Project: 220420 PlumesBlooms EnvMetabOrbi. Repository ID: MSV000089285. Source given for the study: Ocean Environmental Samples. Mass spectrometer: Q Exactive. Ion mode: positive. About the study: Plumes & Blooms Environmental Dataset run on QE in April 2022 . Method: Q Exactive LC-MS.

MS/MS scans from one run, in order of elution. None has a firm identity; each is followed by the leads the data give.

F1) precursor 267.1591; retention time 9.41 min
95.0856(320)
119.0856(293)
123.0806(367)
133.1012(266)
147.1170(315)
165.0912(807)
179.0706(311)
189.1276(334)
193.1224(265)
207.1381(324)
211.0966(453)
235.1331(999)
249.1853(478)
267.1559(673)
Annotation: Neutral losses: CH4O to 235.1331, C4H8 to 211.0966, C2H4O2 to 207.1381. Fragments with one fitting formula: 165.0912 C10H13O2+, 147.1170 C11H15+, 123.0806 C8H11O+, 119.0856 C9H11+, 95.0856 C7H11+. No formula scored well. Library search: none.

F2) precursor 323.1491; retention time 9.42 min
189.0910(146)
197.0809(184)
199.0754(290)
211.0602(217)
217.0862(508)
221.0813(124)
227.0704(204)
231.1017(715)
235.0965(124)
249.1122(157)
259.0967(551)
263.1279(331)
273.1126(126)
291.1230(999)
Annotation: [M+H]+ of C17H22O6; a weak lead is COC(=O)CCC(C)=CCC1=C(C)C(=O)C(OC)=C(OC)C1=O or something close to it. (p = 0.51).
Chance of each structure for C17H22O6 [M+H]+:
COC(=O)CCC(C)=CCC1=C(C)C(=O)C(OC)=C(OC)C1=O 0.35
COC(=O)C1CCC(C2=C(C)C(=O)C(OC)=C(OC)C2=O)CC1 0.03
something else 0.62
Peaks:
291.1230: C16H19O5+
273.1126: C16H17O4+
263.1279: C15H19O4+
259.0967: C15H15O4+
249.1122: C14H17O4+
235.0965: C13H15O4+
231.1017: C14H15O3+
227.0704: C14H11O3+
221.0813: C12H13O4+
217.0862: C13H13O3+
211.0602: C10H11O5+
197.0809: C10H13O4+
189.0910: C12H13O2+

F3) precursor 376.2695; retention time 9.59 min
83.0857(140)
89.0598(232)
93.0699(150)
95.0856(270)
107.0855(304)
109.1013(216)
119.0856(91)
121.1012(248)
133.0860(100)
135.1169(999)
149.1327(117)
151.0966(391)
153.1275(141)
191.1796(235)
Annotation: Ion C19H38NO6+, likely [M+NH4]+ of C19H34O6; structure open. (p = 0.72).
Peaks:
191.1796: C14H23+
153.1275: C10H17O+
151.0966: C6H15O4+
149.1327: C11H17+
135.1169: C10H15+
119.0856: C9H11+
109.1013: C8H13+
107.0855: C8H11+
95.0856: C7H11+
93.0699: C7H9+
89.0598: C4H9O2+
83.0857: C6H11+

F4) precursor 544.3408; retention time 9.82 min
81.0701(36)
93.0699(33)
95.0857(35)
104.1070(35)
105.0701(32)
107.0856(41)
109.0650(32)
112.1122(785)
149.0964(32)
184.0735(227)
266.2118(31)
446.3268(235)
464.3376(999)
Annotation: Composition C28H51NO7P+; not identified further. (p = 0.95).
Peaks:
446.3268: C27H44NO4+
184.0735: C5H15NO4P+
112.1122: C7H14N+
107.0856: C8H11+

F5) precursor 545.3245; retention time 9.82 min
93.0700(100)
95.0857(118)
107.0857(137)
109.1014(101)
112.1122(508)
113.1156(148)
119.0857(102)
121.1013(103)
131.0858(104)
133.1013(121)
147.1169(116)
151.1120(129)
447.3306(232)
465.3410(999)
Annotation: Fragments with one fitting formula: 151.1120 C10H15O+, 147.1169 C11H15+, 131.0858 C10H11+, 119.0857 C9H11+, 112.1122 C7H14N+, 109.1014 C8H13+, 107.0857 C8H11+, 95.0857 C7H11+, 93.0700 C7H9+. No formula scored well. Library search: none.

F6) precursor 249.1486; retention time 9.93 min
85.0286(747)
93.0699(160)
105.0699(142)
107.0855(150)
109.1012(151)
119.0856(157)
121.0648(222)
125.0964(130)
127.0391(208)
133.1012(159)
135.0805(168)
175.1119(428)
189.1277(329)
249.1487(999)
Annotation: Composition C15H21O3+; not identified further. This scan alone may not settle the call. (p = 0.98).
Peaks:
249.1487: C15H21O3+ (precursor)
189.1277: C13H17O+
175.1119: C12H15O+
127.0391: C6H7O3+
125.0964: C8H13O+
121.0648: C8H9O+
119.0856: C9H11+
109.1012: C8H13+
107.0855: C8H11+
105.0699: C8H9+
93.0699: C7H9+
85.0286: C4H5O2+

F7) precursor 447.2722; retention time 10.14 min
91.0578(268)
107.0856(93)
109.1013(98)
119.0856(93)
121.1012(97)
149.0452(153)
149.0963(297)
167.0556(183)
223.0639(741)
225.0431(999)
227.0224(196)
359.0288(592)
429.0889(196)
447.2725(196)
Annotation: Reads as siloxane background ion. (p = 0.95)

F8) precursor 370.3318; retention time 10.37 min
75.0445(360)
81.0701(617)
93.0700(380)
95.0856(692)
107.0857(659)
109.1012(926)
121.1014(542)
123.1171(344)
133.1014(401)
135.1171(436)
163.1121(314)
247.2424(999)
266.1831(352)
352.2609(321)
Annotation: Composition C22H44NO3+; not identified further. This scan alone may not settle the call. (p = 0.95).
Peaks:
163.1121: C11H15O+
135.1171: C10H15+
123.1171: C9H15+
109.1012: C8H13+
107.0857: C8H11+
95.0856: C7H11+
93.0700: C7H9+
81.0701: C6H9+
75.0445: C3H7O2+

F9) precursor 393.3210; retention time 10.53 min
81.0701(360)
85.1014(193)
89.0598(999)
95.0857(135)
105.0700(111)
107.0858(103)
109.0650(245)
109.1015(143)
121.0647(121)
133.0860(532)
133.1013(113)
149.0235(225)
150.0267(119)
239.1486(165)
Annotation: [M+H]+ of C21H44O6; a weak lead is 2-[2-[2-[2-(2-undecoxyethoxy)ethoxy]ethoxy]ethoxy]ethanol, CCCCCCCCCCCOCCOCCOCCOCCOCCO or something close to it. Likely class: Organooxygen compounds. (p = 0.50).
Chance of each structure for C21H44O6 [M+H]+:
2-[2-[2-[2-(2-undecoxyethoxy)ethoxy]ethoxy]ethoxy]ethanol, CCCCCCCCCCCOCCOCCOCCOCCOCCO 0.37
something else 0.63
Peaks:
239.1486: C10H23O6+
121.0647: C8H9O+
109.1015: C8H13+
109.0650: C7H9O+
107.0858: C8H11+
105.0700: C8H9+
95.0857: C7H11+
85.1014: C6H13+
81.0701: C6H9+

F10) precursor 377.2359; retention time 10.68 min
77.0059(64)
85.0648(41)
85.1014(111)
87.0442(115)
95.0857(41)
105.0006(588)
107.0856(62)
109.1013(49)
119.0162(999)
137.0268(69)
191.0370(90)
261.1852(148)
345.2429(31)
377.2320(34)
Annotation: Ion C19H37O5S+, likely [M+H]+ of C19H36O5S; structure open. (p = 0.89).
Peaks:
377.2320: C19H37O5S+ (precursor)
261.1852: C17H25O2+
191.0370: C7H11O4S+
137.0268: C4H9O3S+
119.0162: C4H7O2S+
109.1013: C8H13+
107.0856: C8H11+
105.0006: C3H5O2S+
95.0857: C7H11+
87.0442: C4H7O2+
85.1014: C6H13+
85.0648: C5H9O+
77.0059: C2H5OS+

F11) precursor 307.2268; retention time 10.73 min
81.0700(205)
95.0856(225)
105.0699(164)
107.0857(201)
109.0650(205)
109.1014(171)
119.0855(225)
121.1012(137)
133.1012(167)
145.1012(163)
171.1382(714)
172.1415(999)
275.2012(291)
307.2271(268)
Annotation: Composition C19H31O3+; not identified further. (p = 1.00).
Peaks:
307.2271: C19H31O3+ (precursor)
275.2012: C18H27O2+
171.1382: C10H19O2+
119.0855: C9H11+
109.1014: C8H13+
109.0650: C7H9O+
107.0857: C8H11+
105.0699: C8H9+
95.0856: C7H11+
81.0700: C6H9+

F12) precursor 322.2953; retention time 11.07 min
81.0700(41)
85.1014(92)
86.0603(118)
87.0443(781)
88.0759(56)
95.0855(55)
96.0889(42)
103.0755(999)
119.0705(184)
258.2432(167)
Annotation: Fragments with one fitting formula: 119.0705 C5H11O3+, 103.0755 C5H11O2+, 95.0855 C7H11+, 88.0759 C4H10NO+, 87.0443 C4H7O2+, 86.0603 C4H8NO+, 85.1014 C6H13+. No formula scored well. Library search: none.
